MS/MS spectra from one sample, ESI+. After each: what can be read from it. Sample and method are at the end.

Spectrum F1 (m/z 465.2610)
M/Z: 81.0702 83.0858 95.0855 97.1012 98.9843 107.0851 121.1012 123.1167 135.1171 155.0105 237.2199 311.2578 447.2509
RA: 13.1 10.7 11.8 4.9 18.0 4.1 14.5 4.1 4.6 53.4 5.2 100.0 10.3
annotation: [C6H9+] [C6H11+] [C7H11+] [C7H13+] [H4O4P+] [C8H11+] [C9H13+] [C9H15+] [C10H15+] [C3H8O5P+] - [C19H35O3+] [C22H40O7P+ (H2O lost)]
Annotation: Tentatively the lipid LPG 16:1 (C22H43O9P, [M+H-H2O]+). Estimated probability 0.59. RT = 5.0 min

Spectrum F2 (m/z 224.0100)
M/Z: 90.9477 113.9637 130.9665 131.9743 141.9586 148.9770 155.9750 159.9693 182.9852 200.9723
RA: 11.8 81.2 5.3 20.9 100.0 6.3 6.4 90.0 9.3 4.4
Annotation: Reads as inorganic or metal-containing ion. Estimated probability 0.80. RT = 5.0 min

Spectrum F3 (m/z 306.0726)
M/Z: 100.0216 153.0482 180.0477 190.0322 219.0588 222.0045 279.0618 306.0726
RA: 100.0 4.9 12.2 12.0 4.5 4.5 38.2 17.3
annotation: [C4H6NS+] [C7H9N2S+] [C9H10NOS+] [C10H8NOS+] [C11H11N2OS+ (C3H5NS lost)] [C10H8NOS2+ (C4H8N2 lost)] [C13H15N2OS2+ (HCN lost)] [precursor]
Annotation: Ion C14H16N3OS2+, likely [M+H]+ of C14H15N3OS2; structure open. Estimated probability 0.74. RT = 5.0 min.
Ranked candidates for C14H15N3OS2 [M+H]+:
- 16% CN1C(C#N)CSC1C1CSC(c2ccccc2O)=N1 (in silico)
- 84% none of these

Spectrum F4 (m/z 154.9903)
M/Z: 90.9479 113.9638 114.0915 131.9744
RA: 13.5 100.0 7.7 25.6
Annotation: Reads as inorganic or metal-containing ion. Estimated probability 0.80. RT = 5.1 min

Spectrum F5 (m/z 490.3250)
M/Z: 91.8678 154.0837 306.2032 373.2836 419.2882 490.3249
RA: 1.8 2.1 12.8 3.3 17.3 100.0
annotation: - [C6H13NNaO2+] - - [C22H40N2NaO4+ (C3H5NO lost)] [precursor]
Annotation: Ion C25H45N3NaO5+, likely [M+Na]+ of C25H45N3O5; structure open. Estimated probability 0.78. RT = 5.1 min

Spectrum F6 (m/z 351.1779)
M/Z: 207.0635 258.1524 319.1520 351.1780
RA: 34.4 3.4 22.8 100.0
annotation: [C9H12NaO4+] - [C16H24NaO5+ (CH4O lost)] [precursor]
Annotation: Ion formula probably C17H28NaO6+. Estimated probability 0.71. RT = 5.1 min

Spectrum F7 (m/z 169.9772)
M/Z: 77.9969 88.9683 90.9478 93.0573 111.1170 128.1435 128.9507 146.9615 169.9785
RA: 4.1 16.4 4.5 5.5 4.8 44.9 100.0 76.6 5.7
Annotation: Reads as inorganic or metal-containing ion. Estimated probability 0.80. RT = 5.1 min

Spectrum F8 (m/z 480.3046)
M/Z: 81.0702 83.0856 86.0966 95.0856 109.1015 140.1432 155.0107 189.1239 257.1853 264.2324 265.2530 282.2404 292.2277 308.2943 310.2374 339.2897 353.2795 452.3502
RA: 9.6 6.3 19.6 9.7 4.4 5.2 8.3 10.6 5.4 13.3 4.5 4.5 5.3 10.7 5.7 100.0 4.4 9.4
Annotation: Small ions: 140.1432 C9H18N+, 95.0856 C7H11+, 86.0966 C5H12N+, 83.0856 C6H11+, 81.0702 C6H9+. Commonly read as 86.0966 (leucine or isoleucine immonium), though other structures fit. Candidate ion formulas, none certain: C23H43N3NaO6+ 0.09. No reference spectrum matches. RT = 5.2 min

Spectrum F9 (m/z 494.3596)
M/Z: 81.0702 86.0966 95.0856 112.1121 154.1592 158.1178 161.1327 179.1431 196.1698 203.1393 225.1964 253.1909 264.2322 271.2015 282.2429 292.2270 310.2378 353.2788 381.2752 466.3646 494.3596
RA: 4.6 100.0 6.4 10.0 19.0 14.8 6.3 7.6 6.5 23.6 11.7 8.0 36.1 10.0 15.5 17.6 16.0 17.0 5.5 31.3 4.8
annotation: [C6H9+] [C5H12N+] [C7H11+] [C7H14N+] [C10H20N+] [C8H16NO2+] [C12H17+] [C12H19O+] [C12H22NO+] [C9H19N2O3+] [C13H25N2O+] [C14H25N2O2+] [C17H30NO+] [C14H27N2O3+] [C17H32NO2+] [C18H30NO2+] [C18H32NO3+] [C20H37N2O3+] [C21H37N2O4+] [C26H48N3O4+ (CO lost)] [precursor]
Annotation: Ion C27H48N3O5+, likely [M+H]+ of C27H47N3O5; structure open. Estimated probability 0.81. RT = 5.3 min

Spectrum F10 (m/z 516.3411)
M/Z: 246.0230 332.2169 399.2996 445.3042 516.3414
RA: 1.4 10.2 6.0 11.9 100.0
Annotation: Ion C27H47N3NaO5+, likely [M+Na]+ of C27H47N3O5; structure open. Estimated probability 0.78. RT = 5.3 min

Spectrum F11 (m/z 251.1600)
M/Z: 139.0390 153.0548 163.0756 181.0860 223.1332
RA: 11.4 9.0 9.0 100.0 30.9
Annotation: No confident formula. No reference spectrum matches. RT = 5.3 min

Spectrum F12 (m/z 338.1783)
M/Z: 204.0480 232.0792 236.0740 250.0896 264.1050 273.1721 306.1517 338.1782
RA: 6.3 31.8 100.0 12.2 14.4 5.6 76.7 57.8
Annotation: Mass differences fit CH4O to 306.1517. Candidate ion formulas, none certain: C18H28NO3S+ 0.51. Top candidate: [M+H]+ of C18H27NO3S. Assuming C18H28NO3S+: peaks explained: 306.1517 C17H24NO2S+, 264.1050 C14H18NO2S+, 250.0896 C13H16NO2S+, 236.0740 C12H14NO2S+. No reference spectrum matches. RT = 5.5 min

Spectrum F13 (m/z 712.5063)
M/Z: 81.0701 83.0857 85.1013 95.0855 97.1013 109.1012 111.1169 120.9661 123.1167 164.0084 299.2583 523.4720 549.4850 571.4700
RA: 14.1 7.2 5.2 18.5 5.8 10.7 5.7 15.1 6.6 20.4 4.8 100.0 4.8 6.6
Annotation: Small ions: 123.1167 C9H15+, 111.1169 C8H15+, 109.1012 C8H13+, 97.1013 C7H13+, 95.0855 C7H11+, 85.1013 C6H13+, 83.0857 C6H11+, 81.0701 C6H9+. No confident formula. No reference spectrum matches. RT = 5.5 min

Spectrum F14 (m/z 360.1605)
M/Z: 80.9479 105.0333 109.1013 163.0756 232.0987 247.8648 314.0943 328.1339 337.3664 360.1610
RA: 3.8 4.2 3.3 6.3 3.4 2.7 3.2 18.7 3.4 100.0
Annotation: Mass differences fit CH4O to 328.1339. Small ions: 109.1013 C8H13+. Candidate ion formulas, none certain: C23H22NO3+ 0.23. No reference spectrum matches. RT = 5.5 min

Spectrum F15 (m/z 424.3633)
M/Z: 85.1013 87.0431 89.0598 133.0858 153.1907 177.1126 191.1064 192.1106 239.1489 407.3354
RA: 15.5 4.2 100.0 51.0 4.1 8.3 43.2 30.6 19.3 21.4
annotation: [C6H13+] [C4H7O2+] - - - - - - [C10H23O6+] [C22H47O6+ (NH3 lost)]
Annotation: Likely Laureth-5, CCCCCCCCCCCCOCCOCCOCCOCCOCCO or a close isomer (C22H46O6, [M+NH4]+). Likely class: Organooxygen compounds. Estimated probability 0.78. RT = 5.5 min.
Ranked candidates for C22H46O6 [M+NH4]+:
- 78% Laureth-5, CCCCCCCCCCCCOCCOCCOCCOCCOCCO
- 22% none of these

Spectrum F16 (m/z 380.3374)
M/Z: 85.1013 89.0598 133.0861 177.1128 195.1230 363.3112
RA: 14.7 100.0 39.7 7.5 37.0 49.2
annotation: [C6H13+] - - - [C8H19O5+] [C20H43O5+ (NH3 lost)]
Annotation: Likely 3,6,9,12-Tetraoxatetracosan-1-ol, CCCCCCCCCCCCOCCOCCOCCOCCO or a close isomer (C20H42O5, [M+NH4]+). Likely class: Organooxygen compounds. Estimated probability 0.83. RT = 5.5 min.
Ranked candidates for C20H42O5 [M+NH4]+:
- 83% 3,6,9,12-Tetraoxatetracosan-1-ol, CCCCCCCCCCCCOCCOCCOCCOCCO
- 6% 2-[2-[2-[2-(3-methylundecoxy)ethoxy]ethoxy]ethoxy]ethanol, CCCCCCCCC(C)CCOCCOCCOCCOCCO
- 11% none of these

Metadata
The study covers: Pseudomonas, Bacillus
Mass spectrometer: Q Exactive
Preparation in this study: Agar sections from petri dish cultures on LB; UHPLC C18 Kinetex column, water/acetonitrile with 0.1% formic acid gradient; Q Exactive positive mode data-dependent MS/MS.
Medium: LB agar
Time: 24 h
Project: Pseud Bac timecourse 2
MassIVE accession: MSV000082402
